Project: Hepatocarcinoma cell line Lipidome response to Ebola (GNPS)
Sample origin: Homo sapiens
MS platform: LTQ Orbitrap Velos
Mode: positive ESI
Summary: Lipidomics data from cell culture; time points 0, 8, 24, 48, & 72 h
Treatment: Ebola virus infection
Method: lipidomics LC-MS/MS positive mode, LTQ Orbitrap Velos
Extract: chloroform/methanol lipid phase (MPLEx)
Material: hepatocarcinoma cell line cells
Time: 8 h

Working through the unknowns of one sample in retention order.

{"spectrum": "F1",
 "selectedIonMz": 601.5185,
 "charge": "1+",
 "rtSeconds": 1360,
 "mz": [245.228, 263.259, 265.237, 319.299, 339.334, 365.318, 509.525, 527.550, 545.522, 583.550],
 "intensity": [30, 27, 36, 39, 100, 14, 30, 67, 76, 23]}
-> Tentative composition C39H69O4+. Much of the strong signal is not assigned to this ion.

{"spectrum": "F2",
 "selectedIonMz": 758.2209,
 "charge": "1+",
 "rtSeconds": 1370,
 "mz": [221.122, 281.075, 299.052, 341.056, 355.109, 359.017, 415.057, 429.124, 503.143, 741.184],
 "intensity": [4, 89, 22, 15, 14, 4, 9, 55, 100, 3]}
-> Reads as siloxane background ion. This scan alone may not settle the call.

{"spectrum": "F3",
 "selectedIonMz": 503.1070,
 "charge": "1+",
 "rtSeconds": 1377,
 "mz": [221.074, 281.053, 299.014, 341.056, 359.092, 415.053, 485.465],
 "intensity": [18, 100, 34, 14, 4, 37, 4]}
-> Reads as siloxane background ion. This scan alone may not settle the call.

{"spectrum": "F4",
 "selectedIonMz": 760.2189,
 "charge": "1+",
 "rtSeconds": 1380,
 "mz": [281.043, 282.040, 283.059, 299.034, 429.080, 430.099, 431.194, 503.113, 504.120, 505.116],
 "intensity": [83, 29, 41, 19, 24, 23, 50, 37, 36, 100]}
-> Reads as siloxane background ion. This scan alone may not settle the call.

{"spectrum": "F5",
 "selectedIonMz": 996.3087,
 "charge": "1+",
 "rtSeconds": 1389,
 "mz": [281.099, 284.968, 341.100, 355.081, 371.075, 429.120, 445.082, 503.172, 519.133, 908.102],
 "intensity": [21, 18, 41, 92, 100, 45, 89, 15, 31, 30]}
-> Reads as siloxane background ion. This scan alone may not settle the call.

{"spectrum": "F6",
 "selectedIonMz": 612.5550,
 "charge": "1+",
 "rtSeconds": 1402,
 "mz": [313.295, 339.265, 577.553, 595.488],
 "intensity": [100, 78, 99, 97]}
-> Tentative composition C37H74NO5+. This scan alone may not settle the call. Much of the strong signal is not assigned to this ion.

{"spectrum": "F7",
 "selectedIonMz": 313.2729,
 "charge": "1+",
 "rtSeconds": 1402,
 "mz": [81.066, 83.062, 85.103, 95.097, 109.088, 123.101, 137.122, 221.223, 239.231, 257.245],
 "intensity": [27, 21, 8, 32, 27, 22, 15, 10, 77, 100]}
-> Tentative composition C19H37O3+. This scan alone may not settle the call. Much of the strong signal is not assigned to this ion.

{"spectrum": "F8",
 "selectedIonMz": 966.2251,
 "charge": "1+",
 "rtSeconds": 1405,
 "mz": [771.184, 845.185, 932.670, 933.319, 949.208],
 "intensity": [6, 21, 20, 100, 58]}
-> Reads as siloxane background ion. This scan alone may not settle the call.

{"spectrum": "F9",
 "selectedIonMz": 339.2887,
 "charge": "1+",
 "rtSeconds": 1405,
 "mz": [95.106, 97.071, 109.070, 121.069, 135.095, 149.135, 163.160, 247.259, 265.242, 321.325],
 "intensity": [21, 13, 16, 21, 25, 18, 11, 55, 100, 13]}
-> The ion is C21H39O3+. This scan alone may not settle the call. Much of the strong signal is not assigned to this ion.

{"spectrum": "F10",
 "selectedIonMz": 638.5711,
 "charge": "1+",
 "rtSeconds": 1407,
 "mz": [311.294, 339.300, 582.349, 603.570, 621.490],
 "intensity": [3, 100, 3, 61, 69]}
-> Tentative composition C39H76NO5+. Much of the strong signal is not assigned to this ion.

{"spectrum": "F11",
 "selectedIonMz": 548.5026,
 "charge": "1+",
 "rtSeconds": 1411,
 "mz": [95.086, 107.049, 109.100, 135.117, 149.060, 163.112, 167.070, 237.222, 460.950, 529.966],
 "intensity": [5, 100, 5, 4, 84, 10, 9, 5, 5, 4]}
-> [M+NH4]+ of C35H62O3; probably Irganox 1076, CCCCCCCCCCCCCCCCCCOC(=O)CCc1cc(C(C)(C)C)c(O)c(C(C)(C)C)c1 or a near isomer.
Assigned peaks: 95.086 = C7H11+ | 107.049 = C7H7O+ | 109.100 = C8H13+ | 135.117 = C10H15+ | 149.060 = C9H9O2+ | 163.112 = C11H15O+ | 167.070 = C9H11O3+ | 237.222 = C16H29O+
Structure candidates for C35H62O3 [M+NH4]+, most likely first: Irganox 1076, CCCCCCCCCCCCCCCCCCOC(=O)CCc1cc(C(C)(C)C)c(O)c(C(C)(C)C)c1, p=0.79 | other, p=0.21

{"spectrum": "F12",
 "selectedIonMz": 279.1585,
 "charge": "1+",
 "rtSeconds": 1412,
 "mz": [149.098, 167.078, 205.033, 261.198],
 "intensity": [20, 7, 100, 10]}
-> The ion is C16H23O4+. This scan alone may not settle the call. Much of the strong signal is not assigned to this ion.

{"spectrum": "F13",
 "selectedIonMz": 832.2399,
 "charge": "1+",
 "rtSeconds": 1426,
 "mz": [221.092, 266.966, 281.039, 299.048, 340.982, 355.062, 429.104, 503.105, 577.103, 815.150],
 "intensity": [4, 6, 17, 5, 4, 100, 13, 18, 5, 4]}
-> Reads as siloxane background ion. This scan alone may not settle the call.

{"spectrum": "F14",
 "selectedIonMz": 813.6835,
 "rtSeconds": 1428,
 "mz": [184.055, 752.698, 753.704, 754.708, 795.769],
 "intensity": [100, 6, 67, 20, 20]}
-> Tentative composition C47H94N2O6P+. This scan alone may not settle the call. Much of the strong signal is not assigned to this ion.

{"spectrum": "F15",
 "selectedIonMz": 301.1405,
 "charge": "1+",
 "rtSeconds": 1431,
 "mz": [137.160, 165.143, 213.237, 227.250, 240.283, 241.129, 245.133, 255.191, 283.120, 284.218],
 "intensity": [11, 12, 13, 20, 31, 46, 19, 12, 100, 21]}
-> Tentative composition C16H22NaO4+. This scan alone may not settle the call. Much of the strong signal is not assigned to this ion.

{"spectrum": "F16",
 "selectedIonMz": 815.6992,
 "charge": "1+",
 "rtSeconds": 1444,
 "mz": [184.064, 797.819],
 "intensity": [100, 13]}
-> Tentative composition C47H96N2O6P+.

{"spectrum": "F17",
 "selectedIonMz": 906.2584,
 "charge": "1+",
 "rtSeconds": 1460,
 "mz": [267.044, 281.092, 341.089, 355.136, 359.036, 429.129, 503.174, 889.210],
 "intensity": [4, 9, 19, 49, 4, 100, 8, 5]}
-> Reads as siloxane background ion. This scan alone may not settle the call.

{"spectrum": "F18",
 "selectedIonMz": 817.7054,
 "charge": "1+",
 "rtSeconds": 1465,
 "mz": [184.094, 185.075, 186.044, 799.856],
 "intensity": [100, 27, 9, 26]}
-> Tentative composition C47H96N2O6P+. What was isolated is the M+2 isotope of that ion.

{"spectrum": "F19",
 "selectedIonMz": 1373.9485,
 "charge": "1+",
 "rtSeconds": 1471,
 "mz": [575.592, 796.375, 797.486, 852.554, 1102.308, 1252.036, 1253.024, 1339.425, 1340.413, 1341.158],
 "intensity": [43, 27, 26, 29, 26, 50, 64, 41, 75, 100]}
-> Tentative composition C75H139O17P2+. Another ion of the same compound would help confirm this.

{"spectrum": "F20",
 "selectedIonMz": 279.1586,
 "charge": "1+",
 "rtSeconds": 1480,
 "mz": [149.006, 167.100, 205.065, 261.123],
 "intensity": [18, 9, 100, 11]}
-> Tentative composition C16H23O4+. This scan alone may not settle the call. Much of the strong signal is not assigned to this ion.

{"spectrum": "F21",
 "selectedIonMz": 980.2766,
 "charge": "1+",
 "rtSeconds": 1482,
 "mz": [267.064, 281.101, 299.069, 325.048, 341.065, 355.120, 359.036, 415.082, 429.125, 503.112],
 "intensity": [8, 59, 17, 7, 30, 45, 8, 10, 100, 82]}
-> Reads as siloxane background ion. This scan alone may not settle the call.

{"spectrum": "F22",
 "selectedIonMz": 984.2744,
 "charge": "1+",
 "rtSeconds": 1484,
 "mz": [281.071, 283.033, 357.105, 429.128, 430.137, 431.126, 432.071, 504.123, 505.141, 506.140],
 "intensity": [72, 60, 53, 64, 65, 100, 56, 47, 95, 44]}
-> Reads as siloxane background ion. This scan alone may not settle the call.

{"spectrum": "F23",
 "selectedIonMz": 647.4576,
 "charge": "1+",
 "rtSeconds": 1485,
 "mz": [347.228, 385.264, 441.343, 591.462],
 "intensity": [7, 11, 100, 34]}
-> Tentative composition C42H64O3P+. This scan alone may not settle the call.

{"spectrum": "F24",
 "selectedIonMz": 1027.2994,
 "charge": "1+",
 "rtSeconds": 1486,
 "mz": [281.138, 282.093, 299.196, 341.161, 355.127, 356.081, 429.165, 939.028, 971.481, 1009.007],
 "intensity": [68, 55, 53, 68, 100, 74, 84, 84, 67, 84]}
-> Reads as siloxane background ion. This scan alone may not settle the call.

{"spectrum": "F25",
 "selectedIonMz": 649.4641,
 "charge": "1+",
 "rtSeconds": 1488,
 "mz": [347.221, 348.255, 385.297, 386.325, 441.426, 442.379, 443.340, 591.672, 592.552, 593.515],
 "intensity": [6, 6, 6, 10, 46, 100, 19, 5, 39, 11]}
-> Tentative composition C42H64O3P+. What was isolated is the M+2 isotope of that ion.

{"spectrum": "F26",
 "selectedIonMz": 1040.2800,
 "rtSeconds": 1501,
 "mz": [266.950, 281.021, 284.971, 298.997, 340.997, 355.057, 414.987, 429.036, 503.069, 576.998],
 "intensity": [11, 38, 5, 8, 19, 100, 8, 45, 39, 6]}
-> Reads as siloxane background ion. This scan alone may not settle the call.

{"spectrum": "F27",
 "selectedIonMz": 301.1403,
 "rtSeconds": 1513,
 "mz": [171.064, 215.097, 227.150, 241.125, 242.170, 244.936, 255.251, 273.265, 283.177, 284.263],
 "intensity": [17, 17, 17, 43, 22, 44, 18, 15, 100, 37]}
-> Tentative composition C16H22NaO4+. This scan alone may not settle the call. Much of the strong signal is not assigned to this ion.

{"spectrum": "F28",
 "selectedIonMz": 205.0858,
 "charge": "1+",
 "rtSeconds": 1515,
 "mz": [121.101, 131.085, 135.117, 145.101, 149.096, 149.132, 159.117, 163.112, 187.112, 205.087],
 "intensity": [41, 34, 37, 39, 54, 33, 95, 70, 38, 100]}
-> Tentative composition C12H13O3+. This scan alone may not settle the call.

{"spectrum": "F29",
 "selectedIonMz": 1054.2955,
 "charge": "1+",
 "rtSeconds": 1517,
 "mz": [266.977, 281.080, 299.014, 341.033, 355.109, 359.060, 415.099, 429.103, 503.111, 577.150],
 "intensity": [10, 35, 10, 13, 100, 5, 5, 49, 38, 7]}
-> Reads as siloxane background ion. This scan alone may not settle the call.

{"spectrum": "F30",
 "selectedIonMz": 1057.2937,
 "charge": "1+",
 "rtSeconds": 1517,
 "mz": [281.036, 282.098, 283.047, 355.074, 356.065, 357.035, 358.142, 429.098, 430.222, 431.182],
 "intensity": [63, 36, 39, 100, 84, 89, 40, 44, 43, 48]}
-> Reads as siloxane background ion. This scan alone may not settle the call.

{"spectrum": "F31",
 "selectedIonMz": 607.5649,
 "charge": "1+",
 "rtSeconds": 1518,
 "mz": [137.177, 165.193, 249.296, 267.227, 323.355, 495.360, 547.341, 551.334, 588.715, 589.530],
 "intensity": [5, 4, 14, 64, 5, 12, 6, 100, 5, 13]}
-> The ion is C39H75O4+. This scan alone may not settle the call.

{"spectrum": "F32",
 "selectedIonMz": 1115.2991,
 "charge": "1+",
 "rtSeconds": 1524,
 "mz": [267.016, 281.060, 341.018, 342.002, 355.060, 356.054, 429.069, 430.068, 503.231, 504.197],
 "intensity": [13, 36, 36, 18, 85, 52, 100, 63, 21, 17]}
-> Reads as siloxane background ion. This scan alone may not settle the call.

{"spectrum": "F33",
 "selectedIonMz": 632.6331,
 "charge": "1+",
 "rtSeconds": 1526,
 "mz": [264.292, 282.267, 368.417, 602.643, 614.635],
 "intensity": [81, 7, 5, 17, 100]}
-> Reads as inorganic or metal-containing ion.

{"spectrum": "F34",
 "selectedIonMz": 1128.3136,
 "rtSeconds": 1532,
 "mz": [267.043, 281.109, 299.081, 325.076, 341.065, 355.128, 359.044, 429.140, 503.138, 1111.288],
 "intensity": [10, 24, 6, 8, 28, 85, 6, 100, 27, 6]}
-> Reads as siloxane background ion. This scan alone may not settle the call.
